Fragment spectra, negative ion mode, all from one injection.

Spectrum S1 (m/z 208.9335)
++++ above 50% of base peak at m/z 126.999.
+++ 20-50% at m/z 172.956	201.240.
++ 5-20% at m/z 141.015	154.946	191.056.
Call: Probably not a sample metabolite as such: magnesium adduct ion, MgC3H2O7Cl-. RT 6.4 min. Collision energy 30.

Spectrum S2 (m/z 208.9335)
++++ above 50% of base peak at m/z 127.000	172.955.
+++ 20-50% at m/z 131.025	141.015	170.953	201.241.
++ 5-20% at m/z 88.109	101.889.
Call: Probably not a sample metabolite as such: magnesium adduct ion, MgC3H2O7Cl-. RT 6.2 min. Collision energy 30.

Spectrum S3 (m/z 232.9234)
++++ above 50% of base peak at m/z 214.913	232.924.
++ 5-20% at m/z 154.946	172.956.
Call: Reads as inorganic or metal-containing ion. RT 6.3 min. Collision energy 30.

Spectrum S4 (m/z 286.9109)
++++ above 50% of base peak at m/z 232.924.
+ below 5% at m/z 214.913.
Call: Reads as inorganic or metal-containing ion. A better scan would help confirm this. RT 6.4 min. Collision energy 30.

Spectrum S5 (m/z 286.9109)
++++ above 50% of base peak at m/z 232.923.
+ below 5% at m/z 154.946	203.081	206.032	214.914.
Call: Reads as inorganic or metal-containing ion. A better scan would help confirm this. RT 6.2 min. Collision energy 30.

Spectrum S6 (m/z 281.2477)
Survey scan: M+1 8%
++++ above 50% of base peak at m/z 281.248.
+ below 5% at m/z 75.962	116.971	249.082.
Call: Composition C18H33O2-; not identified further. RT 6.4 min. Collision energy 30.

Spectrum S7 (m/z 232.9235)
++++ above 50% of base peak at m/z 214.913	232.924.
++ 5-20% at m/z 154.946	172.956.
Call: Reads as inorganic or metal-containing ion. RT 6.3 min. Collision energy 30.

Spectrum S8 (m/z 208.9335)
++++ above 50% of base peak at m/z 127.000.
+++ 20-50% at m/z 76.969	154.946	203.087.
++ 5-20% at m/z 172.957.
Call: Reads as inorganic or metal-containing ion. A better scan would help confirm this. RT 6.3 min. Collision energy 30.

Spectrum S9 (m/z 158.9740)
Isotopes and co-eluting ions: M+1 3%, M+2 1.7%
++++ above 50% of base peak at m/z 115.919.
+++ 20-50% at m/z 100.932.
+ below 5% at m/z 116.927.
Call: Reads as inorganic or metal-containing ion. RT 6.4 min. Collision energy 30.

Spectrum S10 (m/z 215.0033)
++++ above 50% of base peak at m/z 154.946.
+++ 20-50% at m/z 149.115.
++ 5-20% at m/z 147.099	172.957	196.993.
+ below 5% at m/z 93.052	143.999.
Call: Unknown. The spectrum may be mixed. RT 6.3 min. Collision energy 30.

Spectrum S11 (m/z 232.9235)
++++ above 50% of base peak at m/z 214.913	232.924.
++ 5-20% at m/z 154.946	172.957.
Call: Reads as inorganic or metal-containing ion. RT 6.2 min. Collision energy 30.

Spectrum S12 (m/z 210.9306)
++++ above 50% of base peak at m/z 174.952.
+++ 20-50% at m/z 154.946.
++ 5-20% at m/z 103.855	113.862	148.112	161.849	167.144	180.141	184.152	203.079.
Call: Reads as inorganic or metal-containing ion. RT 6.3 min. Collision energy 30.

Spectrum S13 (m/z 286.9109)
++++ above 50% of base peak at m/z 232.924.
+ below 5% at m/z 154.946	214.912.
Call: Reads as inorganic or metal-containing ion. A better scan would help confirm this. RT 6.3 min. Collision energy 30.

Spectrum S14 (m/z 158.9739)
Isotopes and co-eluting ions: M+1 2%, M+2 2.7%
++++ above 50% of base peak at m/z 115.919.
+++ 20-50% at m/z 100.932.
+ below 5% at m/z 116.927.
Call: Reads as inorganic or metal-containing ion. RT 6.3 min. Collision energy 30.

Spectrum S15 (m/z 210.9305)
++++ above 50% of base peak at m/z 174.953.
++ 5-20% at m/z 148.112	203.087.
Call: Reads as inorganic or metal-containing ion. A better scan would help confirm this. RT 6.2 min. Collision energy 30.

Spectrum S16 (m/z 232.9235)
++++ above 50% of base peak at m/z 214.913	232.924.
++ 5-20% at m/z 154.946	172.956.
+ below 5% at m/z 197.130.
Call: Reads as inorganic or metal-containing ion. RT 6.2 min. Collision energy 30.

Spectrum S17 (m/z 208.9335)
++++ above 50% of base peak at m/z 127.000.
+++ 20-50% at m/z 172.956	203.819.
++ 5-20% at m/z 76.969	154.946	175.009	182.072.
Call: Reads as inorganic or metal-containing ion. A better scan would help confirm this. RT 6.4 min. Collision energy 30.

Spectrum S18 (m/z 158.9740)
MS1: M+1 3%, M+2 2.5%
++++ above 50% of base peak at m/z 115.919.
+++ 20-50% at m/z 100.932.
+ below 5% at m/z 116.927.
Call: Reads as inorganic or metal-containing ion. RT 6.2 min. Collision energy 30.

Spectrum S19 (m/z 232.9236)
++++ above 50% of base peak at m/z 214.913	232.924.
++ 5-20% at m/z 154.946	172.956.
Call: Reads as inorganic or metal-containing ion. RT 6.4 min. Collision energy 30.

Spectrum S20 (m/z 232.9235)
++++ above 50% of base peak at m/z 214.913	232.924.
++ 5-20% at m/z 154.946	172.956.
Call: Reads as inorganic or metal-containing ion. RT 6.4 min. Collision energy 30.

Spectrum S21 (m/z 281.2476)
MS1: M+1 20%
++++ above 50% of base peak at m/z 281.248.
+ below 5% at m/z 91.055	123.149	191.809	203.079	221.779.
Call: Tentative composition C18H33O2-. May be an in-source fragment. RT 6.3 min. Collision energy 30.

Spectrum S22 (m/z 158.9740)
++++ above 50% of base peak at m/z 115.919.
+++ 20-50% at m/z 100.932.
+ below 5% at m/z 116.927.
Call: Reads as inorganic or metal-containing ion. RT 6.2 min. Collision energy 30.

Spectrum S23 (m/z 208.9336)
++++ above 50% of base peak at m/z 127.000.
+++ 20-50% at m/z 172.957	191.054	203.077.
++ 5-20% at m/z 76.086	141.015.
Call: Probably not a sample metabolite as such: magnesium adduct ion, MgC3H2O7Cl-. RT 6.2 min. Collision energy 30.

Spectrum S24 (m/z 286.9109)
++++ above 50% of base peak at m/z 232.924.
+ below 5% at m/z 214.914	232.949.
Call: Reads as inorganic or metal-containing ion. A better scan would help confirm this. RT 6.4 min. Collision energy 30.

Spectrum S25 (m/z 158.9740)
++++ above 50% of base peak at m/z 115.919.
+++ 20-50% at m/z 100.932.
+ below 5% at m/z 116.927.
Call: Reads as inorganic or metal-containing ion. RT 6.4 min. Collision energy 30.

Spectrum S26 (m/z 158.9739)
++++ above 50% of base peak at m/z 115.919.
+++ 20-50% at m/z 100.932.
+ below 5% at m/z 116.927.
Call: Reads as inorganic or metal-containing ion. RT 6.2 min. Collision energy 30.

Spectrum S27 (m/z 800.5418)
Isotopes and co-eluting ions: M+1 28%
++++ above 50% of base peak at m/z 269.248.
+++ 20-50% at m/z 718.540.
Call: Tentative composition C43H79NO10P-. RT 6.3 min. Collision energy 30.
Peak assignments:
- m/z 269.248 C17H33O2-

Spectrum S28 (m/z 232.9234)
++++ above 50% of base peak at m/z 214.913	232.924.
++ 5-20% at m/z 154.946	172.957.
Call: Reads as inorganic or metal-containing ion. RT 6.3 min. Collision energy 30.

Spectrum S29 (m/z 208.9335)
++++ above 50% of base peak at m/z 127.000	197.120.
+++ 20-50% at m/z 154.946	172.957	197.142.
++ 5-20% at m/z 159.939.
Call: Reads as inorganic or metal-containing ion. A better scan would help confirm this. RT 6.3 min. Collision energy 30.

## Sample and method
Organism: Homo sapiens
Acquired on: Thermo Q Exactive Plus Orbitrap
Preparation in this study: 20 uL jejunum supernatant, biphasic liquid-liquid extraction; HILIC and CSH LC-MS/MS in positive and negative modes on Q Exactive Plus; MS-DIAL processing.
Material: jejunum lumen supernatant
Time: time point 12
Method: CSH, negative mode
Sample metadata: factor: Time point 12
Project: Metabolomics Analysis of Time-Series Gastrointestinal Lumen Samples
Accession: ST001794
